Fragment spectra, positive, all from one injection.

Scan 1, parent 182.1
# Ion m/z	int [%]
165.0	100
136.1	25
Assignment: Composition C9H12NO3+; not identified further. Observed at 749 s. Energy setting: 35.

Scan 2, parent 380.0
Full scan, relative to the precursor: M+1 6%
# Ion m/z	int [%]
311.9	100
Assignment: Likely inorganic or metal-containing ion. This scan alone may not settle the call. Observed at 751 s. Energy setting: 35.

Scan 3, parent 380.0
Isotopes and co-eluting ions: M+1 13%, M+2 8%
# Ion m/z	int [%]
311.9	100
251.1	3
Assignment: Likely inorganic or metal-containing ion. This scan alone may not settle the call. Observed at 757 s. Energy setting: 35.

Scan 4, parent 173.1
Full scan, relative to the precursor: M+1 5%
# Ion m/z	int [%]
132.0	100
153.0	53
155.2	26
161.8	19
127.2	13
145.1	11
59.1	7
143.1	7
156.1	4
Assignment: Ion formula probably C8H17N2O2+. This ion alone may not settle the call. Observed at 764 s. Energy setting: 35.

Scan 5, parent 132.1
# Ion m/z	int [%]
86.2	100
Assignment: Ion formula probably C6H14NO2+. This scan alone may not settle the call. Observed at 768 s. Energy setting: 35.

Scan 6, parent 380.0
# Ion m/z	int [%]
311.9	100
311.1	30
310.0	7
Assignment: Likely inorganic or metal-containing ion. This scan alone may not settle the call. Observed at 771 s. Energy setting: 35.

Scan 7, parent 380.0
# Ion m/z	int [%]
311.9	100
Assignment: Likely inorganic or metal-containing ion. This scan alone may not settle the call. Observed at 774 s. Energy setting: 35.

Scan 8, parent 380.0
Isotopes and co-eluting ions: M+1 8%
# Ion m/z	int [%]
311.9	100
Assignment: Likely inorganic or metal-containing ion. This scan alone may not settle the call. Observed at 777 s. Energy setting: 35.

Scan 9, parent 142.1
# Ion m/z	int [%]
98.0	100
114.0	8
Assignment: Ion formula probably C6H12N3O+. This scan alone may not settle the call. Observed at 798 s. Energy setting: 35.

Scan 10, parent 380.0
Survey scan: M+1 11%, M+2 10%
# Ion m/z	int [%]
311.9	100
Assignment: Likely inorganic or metal-containing ion. This scan alone may not settle the call. Observed at 800 s. Energy setting: 35.

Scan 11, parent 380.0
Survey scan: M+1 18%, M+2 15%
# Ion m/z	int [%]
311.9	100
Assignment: Likely inorganic or metal-containing ion. This scan alone may not settle the call. Observed at 801 s. Energy setting: 35.

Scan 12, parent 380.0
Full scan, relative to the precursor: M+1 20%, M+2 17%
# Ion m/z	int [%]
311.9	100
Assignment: Likely inorganic or metal-containing ion. This scan alone may not settle the call. Observed at 804 s. Energy setting: 35.

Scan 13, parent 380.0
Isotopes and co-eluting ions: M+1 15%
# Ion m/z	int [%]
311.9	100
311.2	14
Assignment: Likely inorganic or metal-containing ion. This scan alone may not settle the call. Observed at 805 s. Energy setting: 35.

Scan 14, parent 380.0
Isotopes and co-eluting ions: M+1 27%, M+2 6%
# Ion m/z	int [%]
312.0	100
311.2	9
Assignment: Likely inorganic or metal-containing ion. This scan alone may not settle the call. Observed at 807 s. Energy setting: 35.

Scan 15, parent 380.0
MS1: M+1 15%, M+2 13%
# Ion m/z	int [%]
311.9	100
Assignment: Likely inorganic or metal-containing ion. This scan alone may not settle the call. Observed at 809 s. Energy setting: 35.

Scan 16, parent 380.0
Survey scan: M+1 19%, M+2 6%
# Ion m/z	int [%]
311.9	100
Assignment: Likely inorganic or metal-containing ion. This scan alone may not settle the call. Observed at 813 s. Energy setting: 35.

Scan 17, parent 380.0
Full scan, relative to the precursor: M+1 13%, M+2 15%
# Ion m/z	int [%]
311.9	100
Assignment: Likely inorganic or metal-containing ion. This scan alone may not settle the call. Observed at 815 s. Energy setting: 35.

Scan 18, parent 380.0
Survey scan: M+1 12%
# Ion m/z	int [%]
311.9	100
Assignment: Likely inorganic or metal-containing ion. This scan alone may not settle the call. Observed at 817 s. Energy setting: 35.

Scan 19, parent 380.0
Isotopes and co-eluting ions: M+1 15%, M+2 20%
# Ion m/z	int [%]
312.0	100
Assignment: Likely inorganic or metal-containing ion. This scan alone may not settle the call. Observed at 819 s. Energy setting: 35.

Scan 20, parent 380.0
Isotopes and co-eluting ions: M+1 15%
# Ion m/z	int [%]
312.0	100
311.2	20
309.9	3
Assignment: Likely inorganic or metal-containing ion. This scan alone may not settle the call. Observed at 821 s. Energy setting: 35.

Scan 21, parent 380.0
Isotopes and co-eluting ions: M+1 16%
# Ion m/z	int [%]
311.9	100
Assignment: Likely inorganic or metal-containing ion. This scan alone may not settle the call. Observed at 831 s. Energy setting: 35.

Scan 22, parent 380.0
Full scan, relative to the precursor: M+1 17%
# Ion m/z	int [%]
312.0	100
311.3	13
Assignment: Likely inorganic or metal-containing ion. This scan alone may not settle the call. Observed at 832 s. Energy setting: 35.

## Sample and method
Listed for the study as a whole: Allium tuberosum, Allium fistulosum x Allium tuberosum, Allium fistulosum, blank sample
MS platform: LTQ-FT (Thermo Fisher Scientific)
Sample metadata: organism: Allium tuberosum; tissue: leaf; cultivar: Kinumidori
Title: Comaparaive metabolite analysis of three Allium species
